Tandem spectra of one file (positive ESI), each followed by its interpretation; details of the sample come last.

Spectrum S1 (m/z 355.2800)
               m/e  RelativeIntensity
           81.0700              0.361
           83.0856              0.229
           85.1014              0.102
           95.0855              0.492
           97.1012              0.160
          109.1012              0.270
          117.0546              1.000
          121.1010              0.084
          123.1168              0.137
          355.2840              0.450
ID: Small ions: 117.0546 C5H9O3+, 109.1012 C8H13+, 97.1012 C7H13+, 95.0855 C7H11+, 85.1014 C6H13+, 83.0856 C6H11+, 81.0700 C6H9+. tR 6.4 min.

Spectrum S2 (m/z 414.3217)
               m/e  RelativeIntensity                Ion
           85.1013              0.201           C6H13+
           89.0598              0.470
           93.0699              0.070            C7H9+
          119.0856              0.304           C9H11+
          121.0648              0.626           C8H9O+
          133.0859              0.248
          165.0911              0.432        C10H13O2+
          209.1172              0.114        C12H17O3+
          271.1537              1.000 C14H23O5+ (loss of C9H21N)
          272.1570              0.182
ID: C23H44NO5+; most likely C23H40O5 as [M+NH4]+. No structure assigned. Confidence 0.98. tR 6.5 min.
Candidates for C23H40O5 [M+NH4]+, with the chance of each: CCCCCCC(C)(C)c1ccc(OCCOCCOCCOCCO)cc1, p=30%; not listed, p=70%

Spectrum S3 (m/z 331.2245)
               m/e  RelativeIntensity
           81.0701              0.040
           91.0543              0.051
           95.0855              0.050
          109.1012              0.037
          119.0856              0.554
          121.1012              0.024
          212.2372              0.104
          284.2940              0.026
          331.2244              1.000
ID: Ranked ion formulas (unconfirmed): C19H32NaO3+ (score 0.19, explains 77%). Small ions: 119.0856 C9H11+, 109.1012 C8H13+, 95.0855 C7H11+, 91.0543 C7H7+, 81.0701 C6H9+. tR 6.5 min.

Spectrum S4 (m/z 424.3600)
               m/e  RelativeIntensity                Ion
           85.0285              0.272          C4H5O2+
           89.0598              1.000
           90.0631              0.051
          133.0860              0.778
          134.0894              0.055
          151.0966              0.073         C6H15O4+
          177.1122              0.120
          195.1228              0.056         C8H19O5+
          239.1490              0.881 C10H23O6+ (loss of C12H27N)
          240.1524              0.116
ID: [M+NH4]+ of C22H46O6; a weak lead is Laureth-5, CCCCCCCCCCCCOCCOCCOCCOCCOCCO or something close to it. Class: Organooxygen compounds. Confidence 0.60. tR 6.5 min.
Candidates for C22H46O6 [M+NH4]+, with the chance of each: Laureth-5, CCCCCCCCCCCCOCCOCCOCCOCCOCCO, p=60%; not listed, p=40%

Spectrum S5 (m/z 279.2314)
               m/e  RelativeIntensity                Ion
           81.0700              0.321 C6H9+ (loss of C12H22O2)
           83.0857              0.171 C6H11+ (loss of C12H20O2)
           95.0855              0.355 C7H11+ (loss of C11H20O2)
           97.1012              0.164 C7H13+ (loss of C11H18O2)
          107.0855              0.192 C8H11+ (loss of C10H20O2)
          135.0804              0.173 C9H11O+ (loss of C9H20O)
          149.0234              1.000
          155.1430              0.176 C10H19O+ (loss of C8H12O)
          261.2210              0.169 C18H29O+ (loss of H2O)
          279.2313              0.157        precursor
ID: The ion is C18H31O2+. Class: Fatty Acyls. Confidence 0.99. tR 6.6 min.

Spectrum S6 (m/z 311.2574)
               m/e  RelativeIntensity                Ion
           81.0700              0.296            C6H9+
           83.0857              0.276           C6H11+
           95.0855              0.293           C7H11+
           97.1012              0.234           C7H13+
          109.1012              0.142           C8H13+
          121.1012              0.237
          135.0440              0.464
          135.1168              0.173
          161.0962              0.276 C11H13O+ (loss of C8H22O2)
          311.2570              1.000        precursor
ID: The ion is C19H35O3+. Confidence 0.98. tR 6.6 min.

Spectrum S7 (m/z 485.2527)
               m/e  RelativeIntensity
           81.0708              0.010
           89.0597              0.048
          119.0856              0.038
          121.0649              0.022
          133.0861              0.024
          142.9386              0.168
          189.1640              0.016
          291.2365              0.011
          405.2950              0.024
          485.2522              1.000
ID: Neutral losses: SO3 to 405.2950. Small ions: 119.0856 C9H11+, 89.0597 C4H9O2+, 81.0708 C6H9+. tR 6.7 min.

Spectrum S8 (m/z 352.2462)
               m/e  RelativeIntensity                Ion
           81.0187              1.000           CH5O4+
           94.0264              0.285        C3H5NNaO+
          108.0420              0.091        C4H7NNaO+
          150.0891              0.264       C7H13NNaO+
          165.1127              0.110 C7H17O4+ (loss of C11H18NNa)
          180.0996              0.231 C8H15NNaO2+ (loss of C10H20O2)
          194.1152              0.868 C9H17NNaO2+ (loss of C9H18O2)
          195.1187              0.113
          243.2105              0.087
          261.2212              0.105 C18H29O+ (loss of H6NNaO3)
ID: C18H35NNaO4+; most likely C18H35NO4 as [M+Na]+. No structure assigned. Confidence 0.75. tR 6.7 min.
Candidates for C18H35NO4 [M+Na]+, with the chance of each: CCCCCCCCC1OOC(CCCCCCCC(N)=O)O1 (in silico), p=19%; not listed, p=81%

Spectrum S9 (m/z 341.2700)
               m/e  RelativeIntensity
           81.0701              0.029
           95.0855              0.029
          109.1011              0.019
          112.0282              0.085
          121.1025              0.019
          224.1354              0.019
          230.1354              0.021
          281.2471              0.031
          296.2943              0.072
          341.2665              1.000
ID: Small ions: 109.1011 C8H13+, 95.0855 C7H11+, 81.0701 C6H9+. tR 6.7 min.

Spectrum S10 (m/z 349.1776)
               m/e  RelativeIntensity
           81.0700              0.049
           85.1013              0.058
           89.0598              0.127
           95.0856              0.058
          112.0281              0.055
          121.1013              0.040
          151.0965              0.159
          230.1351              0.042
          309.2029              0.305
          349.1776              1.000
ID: Small ions: 95.0856 C7H11+, 89.0598 C4H9O2+, 85.1013 C6H13+, 81.0700 C6H9+. tR 6.7 min.

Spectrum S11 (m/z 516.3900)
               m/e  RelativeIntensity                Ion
           85.1013              0.275           C6H13+
           89.0598              1.000
          121.0648              0.593           C8H9O+
          133.0859              0.713
          165.0911              0.452        C10H13O2+
          177.1122              0.208
          261.2210              0.207         C18H29O+
          305.2468              0.306
          359.2067              0.530 C18H31O7+ (loss of C10H23N)
          499.3624              0.209 C28H51O7+ (loss of NH3)
ID: [M+NH4]+ of C28H50O7; a weak lead is CCCCCCCCCCc1ccc(OCCOCCOCCOCCOCCOCCO)cc1 or something close to it. Class: Benzene and substituted derivatives. Confidence 0.52. tR 6.8 min.
Candidates for C28H50O7 [M+NH4]+, with the chance of each: CCCCCCCCCCc1ccc(OCCOCCOCCOCCOCCOCCO)cc1, p=30%; CCCCCCCC(C)(C)c1ccc(OCCOCCOCCOCCOCCOCCO)cc1 (in silico), p=3%; not listed, p=67%

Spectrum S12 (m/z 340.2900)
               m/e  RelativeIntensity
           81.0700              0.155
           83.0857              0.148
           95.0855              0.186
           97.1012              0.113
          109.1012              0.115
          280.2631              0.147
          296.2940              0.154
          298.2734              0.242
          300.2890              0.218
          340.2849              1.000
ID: Small ions: 109.1012 C8H13+, 97.1012 C7H13+, 95.0855 C7H11+, 83.0857 C6H11+, 81.0700 C6H9+. tR 6.8 min.

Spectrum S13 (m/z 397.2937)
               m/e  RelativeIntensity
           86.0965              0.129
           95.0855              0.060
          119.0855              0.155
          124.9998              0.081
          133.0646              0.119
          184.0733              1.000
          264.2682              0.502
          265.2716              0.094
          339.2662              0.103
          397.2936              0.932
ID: Small ions: 119.0855 C9H11+, 95.0855 C7H11+, 86.0965 C5H12N+. tR 6.8 min.

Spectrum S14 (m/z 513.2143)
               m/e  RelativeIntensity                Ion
          348.2421              0.049
          457.1513              1.000 C19H32NaO7P2+ (loss of C4H8)
          458.1545              0.251
ID: C23H40NaO7P2+; most likely C23H40O7P2 as [M+Na]+. No structure assigned. This ion alone may not settle the call. Confidence 0.74. tR 6.8 min.

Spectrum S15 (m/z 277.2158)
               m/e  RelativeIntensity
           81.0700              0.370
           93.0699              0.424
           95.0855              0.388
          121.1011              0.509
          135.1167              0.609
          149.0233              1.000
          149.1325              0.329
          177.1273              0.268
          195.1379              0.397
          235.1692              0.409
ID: Neutral losses: C3H6 to 235.1692. Small ions: 149.1325 C11H17+, 95.0855 C7H11+, 93.0699 C7H9+, 81.0700 C6H9+. tR 6.8 min.

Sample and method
The study covers: Homo sapiens, Propionibacterium acnes
Mass spectrometer: Q Exactive
Preparation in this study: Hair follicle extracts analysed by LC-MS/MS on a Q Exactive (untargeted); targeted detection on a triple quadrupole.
Study: hair follicles propimycin detection
MassIVE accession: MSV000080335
